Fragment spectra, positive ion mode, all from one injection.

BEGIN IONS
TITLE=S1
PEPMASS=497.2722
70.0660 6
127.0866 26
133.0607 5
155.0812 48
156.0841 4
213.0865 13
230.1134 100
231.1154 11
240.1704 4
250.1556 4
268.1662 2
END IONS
[M+H]+ of C22H36N6O7; a weak lead is CCC(C)C(NC(=O)C1CCCN1C(=O)CN)C(=O)N1CCCC1C(=O)NC(CC(N)=O)C(=O)O or something close to it. Likely class: Polypeptides. Estimated probability 0.52. It comes off at 2.6 min.
Peak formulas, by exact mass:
- m/z 250.1556 C13H20N3O2+
- m/z 230.1134 C9H16N3O4+
- m/z 213.0865 C9H13N2O4+
- m/z 155.0812 C7H11N2O2+
- m/z 133.0607 C4H9N2O3+
- m/z 127.0866 C6H11N2O+
- m/z 70.0660 C4H8N+
Possible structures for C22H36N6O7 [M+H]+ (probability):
- CCC(C)C(NC(=O)C1CCCN1C(=O)CN)C(=O)N1CCCC1C(=O)NC(CC(N)=O)C(=O)O (0.30)
- CC(C)CC(NC(=O)C1CCCN1C(=O)CN)C(=O)N1CCCC1C(=O)NC(CC(N)=O)C(=O)O (in silico) (0.10)
- not listed (0.60)

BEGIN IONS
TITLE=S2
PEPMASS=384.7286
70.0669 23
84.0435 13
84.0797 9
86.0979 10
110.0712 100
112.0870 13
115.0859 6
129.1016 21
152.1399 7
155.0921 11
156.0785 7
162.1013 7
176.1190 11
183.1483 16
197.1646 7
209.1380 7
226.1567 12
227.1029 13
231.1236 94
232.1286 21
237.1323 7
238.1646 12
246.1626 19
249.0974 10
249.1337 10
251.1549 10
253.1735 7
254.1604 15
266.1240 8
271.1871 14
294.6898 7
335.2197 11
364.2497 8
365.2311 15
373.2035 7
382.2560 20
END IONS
By mass alone: 155.0921 C6H11N4O+, 115.0859 C5H11N2O+. It comes off at 2.7 min.

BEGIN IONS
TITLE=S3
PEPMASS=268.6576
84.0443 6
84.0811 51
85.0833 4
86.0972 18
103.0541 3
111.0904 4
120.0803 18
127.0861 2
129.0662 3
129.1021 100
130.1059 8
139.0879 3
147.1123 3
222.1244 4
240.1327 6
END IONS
Not annotated. It comes off at 2.4 min.

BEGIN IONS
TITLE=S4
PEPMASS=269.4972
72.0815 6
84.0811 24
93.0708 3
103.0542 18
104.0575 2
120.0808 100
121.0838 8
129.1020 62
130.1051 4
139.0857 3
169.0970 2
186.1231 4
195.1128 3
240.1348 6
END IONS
Unknown. It comes off at 2.1 min.

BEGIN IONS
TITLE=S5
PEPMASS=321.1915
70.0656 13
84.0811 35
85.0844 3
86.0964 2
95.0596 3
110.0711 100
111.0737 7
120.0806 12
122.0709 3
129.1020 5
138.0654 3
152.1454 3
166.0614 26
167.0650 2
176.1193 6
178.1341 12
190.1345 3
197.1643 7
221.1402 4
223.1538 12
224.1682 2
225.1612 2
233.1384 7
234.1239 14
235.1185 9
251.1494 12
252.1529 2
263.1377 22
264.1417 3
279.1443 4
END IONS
Ion C16H25N4O3+, likely [M+H]+ of C16H24N4O3; structure open. This scan alone may not settle the call. Estimated probability 0.86. It comes off at 2.8 min.
Peak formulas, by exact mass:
- m/z 263.1377 C14H19N2O3+ (C2H6N2 lost)
- m/z 251.1494 C12H19N4O2+ (C4H6O lost)
- m/z 235.1185 C11H15N4O2+ (C5H10O lost)
- m/z 234.1239 C12H16N3O2+ (C4H9NO lost)
- m/z 233.1384 C12H17N4O+ (C4H8O2 lost)
- m/z 223.1538 C11H19N4O+ (C5H6O2 lost)
- m/z 197.1643 C11H21N2O+
- m/z 178.1341 C10H16N3+
- m/z 166.0614 C7H8N3O2+
- m/z 110.0711 C5H8N3+
- m/z 84.0811 C5H10N+
- m/z 70.0656 C4H8N+
Possible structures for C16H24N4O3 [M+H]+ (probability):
- CN=C(N)NCCCCNC(=O)C=Cc1ccc(O)c(OC)c1 (in silico) (0.16)
- not listed (0.84)

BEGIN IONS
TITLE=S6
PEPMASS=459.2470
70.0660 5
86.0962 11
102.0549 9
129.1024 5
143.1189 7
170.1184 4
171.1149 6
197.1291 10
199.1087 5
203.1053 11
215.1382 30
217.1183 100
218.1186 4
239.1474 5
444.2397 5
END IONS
Ion C20H35N4O8+, likely [M+H]+ of C20H34N4O8; structure open. This scan alone may not settle the call. Estimated probability 0.80. It comes off at 1.8 min.
Peak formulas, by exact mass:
- m/z 218.1186 C13H16NO2+
- m/z 217.1183 C9H17N2O4+
- m/z 215.1382 C10H19N2O3+
- m/z 199.1087 C9H15N2O3+
- m/z 197.1291 C10H17N2O2+
- m/z 170.1184 C9H16NO2+
- m/z 102.0549 C4H8NO2+
- m/z 86.0962 C5H12N+
- m/z 70.0660 C4H8N+
Possible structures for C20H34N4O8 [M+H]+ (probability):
- CCC(C)C(NC(=O)C(N)CCC(=O)O)C(=O)N1CCCC1C(=O)NC(C(=O)O)C(C)O (in silico) (0.11)
- CC(C)CC(NC(=O)C(N)CCC(=O)O)C(=O)N1CCCC1C(=O)NC(C(=O)O)C(C)O (in silico) (0.03)
- not listed (0.86)

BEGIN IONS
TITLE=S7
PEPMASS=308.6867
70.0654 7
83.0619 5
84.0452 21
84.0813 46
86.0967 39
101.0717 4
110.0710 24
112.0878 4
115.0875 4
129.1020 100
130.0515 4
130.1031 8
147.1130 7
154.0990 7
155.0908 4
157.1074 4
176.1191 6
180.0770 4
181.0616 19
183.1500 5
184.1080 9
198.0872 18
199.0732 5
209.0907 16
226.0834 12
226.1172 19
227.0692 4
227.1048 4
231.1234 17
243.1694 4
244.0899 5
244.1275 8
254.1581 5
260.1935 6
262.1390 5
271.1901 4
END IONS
By mass alone: 86.0967 C5H12N+, 84.0813 C5H10N+, 84.0452 C4H6NO+, 70.0654 C4H8N+. It comes off at 2.7 min.

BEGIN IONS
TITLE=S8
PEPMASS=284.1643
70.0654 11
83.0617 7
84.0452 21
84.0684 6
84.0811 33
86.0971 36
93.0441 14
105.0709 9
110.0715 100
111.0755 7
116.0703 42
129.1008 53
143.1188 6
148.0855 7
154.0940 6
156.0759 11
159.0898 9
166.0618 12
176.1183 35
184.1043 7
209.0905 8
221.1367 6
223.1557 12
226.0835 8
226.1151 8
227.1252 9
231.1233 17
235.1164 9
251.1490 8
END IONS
By mass alone: 93.0441 C5H5N2+, 86.0971 C5H12N+, 84.0811 C5H10N+, 84.0452 C4H6NO+, 70.0654 C4H8N+. It comes off at 2.4 min.

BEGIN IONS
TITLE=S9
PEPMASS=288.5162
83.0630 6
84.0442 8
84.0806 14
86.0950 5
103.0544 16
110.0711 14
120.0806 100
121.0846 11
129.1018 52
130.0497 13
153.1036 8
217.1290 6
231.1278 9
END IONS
By mass alone: 84.0806 C5H10N+, 84.0442 C4H6NO+. It comes off at 2.8 min.

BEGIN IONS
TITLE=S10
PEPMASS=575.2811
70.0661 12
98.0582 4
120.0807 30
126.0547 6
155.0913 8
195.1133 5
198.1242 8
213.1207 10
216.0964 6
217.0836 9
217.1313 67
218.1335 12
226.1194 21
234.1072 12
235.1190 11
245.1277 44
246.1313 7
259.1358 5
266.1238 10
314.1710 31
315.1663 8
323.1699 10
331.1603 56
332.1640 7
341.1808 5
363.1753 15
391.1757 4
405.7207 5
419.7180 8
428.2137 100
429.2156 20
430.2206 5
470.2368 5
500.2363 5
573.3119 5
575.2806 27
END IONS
[M+H]+ of C27H38N6O8; probably NC(=O)CCC(NC(=O)C1CCCN1C(=O)C1CCCN1C(=O)C(N)Cc1ccccc1)C(=O)NC(CO)C(=O)O or a near isomer. Estimated probability 0.73. It comes off at 2.9 min.
Peak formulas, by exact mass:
- m/z 575.2806 C27H39N6O8+ (precursor)
- m/z 500.2363 C26H34N3O7+ (CH5N3O lost)
- m/z 428.2137 C18H30N5O7+
- m/z 341.1808 C15H25N4O5+
- m/z 331.1603 C13H23N4O6+
- m/z 315.1663 C13H23N4O5+
- m/z 314.1710 C14H24N3O5+
- m/z 245.1277 C14H17N2O2+
- m/z 226.1194 C10H16N3O3+
- m/z 217.0836 C9H9N6O+
- m/z 213.1207 C8H15N5O2+•
- m/z 198.1242 C9H16N3O2+
- m/z 195.1133 C10H15N2O2+
- m/z 126.0547 C6H8NO2+
- m/z 70.0661 C4H8N+
Possible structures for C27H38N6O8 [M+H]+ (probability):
- NC(=O)CCC(NC(=O)C1CCCN1C(=O)C1CCCN1C(=O)C(N)Cc1ccccc1)C(=O)NC(CO)C(=O)O (0.73)
- not listed (0.27)

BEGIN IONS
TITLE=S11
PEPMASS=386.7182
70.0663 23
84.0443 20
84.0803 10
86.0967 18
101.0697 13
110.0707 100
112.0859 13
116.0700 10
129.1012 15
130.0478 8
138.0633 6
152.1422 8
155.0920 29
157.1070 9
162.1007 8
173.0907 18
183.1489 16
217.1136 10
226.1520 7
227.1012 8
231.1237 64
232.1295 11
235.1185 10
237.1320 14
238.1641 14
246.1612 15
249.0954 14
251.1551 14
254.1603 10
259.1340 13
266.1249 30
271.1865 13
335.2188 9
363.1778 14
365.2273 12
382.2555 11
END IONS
By mass alone: 155.0920 C6H11N4O+, 116.0700 C5H10NO2+, 110.0707 C5H8N3+, 86.0967 C5H12N+, 84.0803 C5H10N+, 84.0443 C4H6NO+. It comes off at 2.9 min.

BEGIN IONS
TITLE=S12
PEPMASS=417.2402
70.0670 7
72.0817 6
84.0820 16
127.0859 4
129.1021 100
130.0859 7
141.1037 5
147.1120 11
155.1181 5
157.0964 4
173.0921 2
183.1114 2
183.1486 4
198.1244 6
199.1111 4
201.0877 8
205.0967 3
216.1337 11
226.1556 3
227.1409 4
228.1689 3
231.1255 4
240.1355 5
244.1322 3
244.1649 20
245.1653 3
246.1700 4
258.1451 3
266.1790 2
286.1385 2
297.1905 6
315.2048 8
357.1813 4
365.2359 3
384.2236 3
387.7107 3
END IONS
By mass alone: 155.1181 C8H15N2O+, 147.1120 C6H15N2O2+, 72.0817 C4H10N+. It comes off at 1.8 min.

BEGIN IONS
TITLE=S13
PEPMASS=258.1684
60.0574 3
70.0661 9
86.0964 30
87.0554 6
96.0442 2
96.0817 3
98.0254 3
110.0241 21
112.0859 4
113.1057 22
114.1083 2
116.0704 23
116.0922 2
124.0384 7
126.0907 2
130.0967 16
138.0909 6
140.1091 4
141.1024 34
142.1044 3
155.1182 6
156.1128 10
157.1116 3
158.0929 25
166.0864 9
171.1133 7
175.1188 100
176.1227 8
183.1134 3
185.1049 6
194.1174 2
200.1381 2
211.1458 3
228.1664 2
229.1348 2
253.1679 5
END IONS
Best ion formula, uncertain: C13H24NO4+. This spectrum alone may not be enough to confirm it. It comes off at 2.0 min.

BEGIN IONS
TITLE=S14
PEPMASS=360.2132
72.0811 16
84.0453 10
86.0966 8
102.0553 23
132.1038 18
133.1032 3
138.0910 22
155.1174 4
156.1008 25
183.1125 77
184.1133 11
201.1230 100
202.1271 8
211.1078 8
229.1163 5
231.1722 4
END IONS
[M+H]+ of C16H29N3O6; a weak lead is Glu-Val-Leu, CC(C)CC(NC(=O)C(NC(=O)C(N)CCC(=O)O)C(C)C)C(=O)O or something close to it. Estimated probability 0.52. It comes off at 2.6 min.
Peak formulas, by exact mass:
- m/z 211.1078 C10H15N2O3+
- m/z 201.1230 C9H17N2O3+
- m/z 183.1125 C9H15N2O2+
- m/z 155.1174 C8H15N2O+
- m/z 138.0910 C8H12NO+
- m/z 102.0553 C4H8NO2+
- m/z 86.0966 C5H12N+
- m/z 84.0453 C4H6NO+
- m/z 72.0811 C4H10N+
Possible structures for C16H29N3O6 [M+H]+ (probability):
- Glu-Val-Leu, CC(C)CC(NC(=O)C(NC(=O)C(N)CCC(=O)O)C(C)C)C(=O)O (0.32)
- Glu-Val-Ile, CCC(C)C(NC(=O)C(NC(=O)C(N)CCC(=O)O)C(C)C)C(=O)O (0.11)
- not listed (0.57)

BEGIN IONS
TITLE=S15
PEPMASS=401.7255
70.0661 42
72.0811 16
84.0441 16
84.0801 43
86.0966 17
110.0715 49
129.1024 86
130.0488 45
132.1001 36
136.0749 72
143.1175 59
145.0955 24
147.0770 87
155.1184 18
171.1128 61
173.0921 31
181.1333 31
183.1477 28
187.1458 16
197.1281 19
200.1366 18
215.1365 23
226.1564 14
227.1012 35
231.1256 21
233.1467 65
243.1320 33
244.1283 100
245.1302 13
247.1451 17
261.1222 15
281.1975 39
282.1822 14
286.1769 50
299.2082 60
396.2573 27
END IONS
By mass alone: 155.1184 C8H15N2O+, 86.0966 C5H12N+, 84.0801 C5H10N+, 84.0441 C4H6NO+, 72.0811 C4H10N+, 70.0661 C4H8N+. It comes off at 2.9 min.

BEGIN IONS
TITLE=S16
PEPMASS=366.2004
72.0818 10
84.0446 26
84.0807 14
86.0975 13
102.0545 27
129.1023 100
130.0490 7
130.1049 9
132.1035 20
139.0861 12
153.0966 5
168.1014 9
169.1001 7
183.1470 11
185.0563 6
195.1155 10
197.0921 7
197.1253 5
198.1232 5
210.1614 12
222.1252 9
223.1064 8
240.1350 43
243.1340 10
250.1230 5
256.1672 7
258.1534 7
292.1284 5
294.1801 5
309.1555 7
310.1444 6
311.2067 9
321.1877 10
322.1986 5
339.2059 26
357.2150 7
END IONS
By mass alone: 130.0490 C5H8NO3+, 102.0545 C4H8NO2+, 84.0807 C5H10N+, 84.0446 C4H6NO+, 72.0818 C4H10N+. It comes off at 2.3 min.

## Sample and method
Source given for the study: food metagenome
MS platform: maXis
Study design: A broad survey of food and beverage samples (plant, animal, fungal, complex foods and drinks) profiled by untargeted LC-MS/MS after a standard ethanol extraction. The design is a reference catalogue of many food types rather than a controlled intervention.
Sample metadata: method: C18 reverse phase UHPLC, ESI positive, Bruker maXis impact HD; setting: solid material, frozen; material: Cheese_cow_semi_hard_or_soft; extract: ethanol-water (19:1)
Dataset: GFOP - Food - Beverage - Data set 1
MassIVE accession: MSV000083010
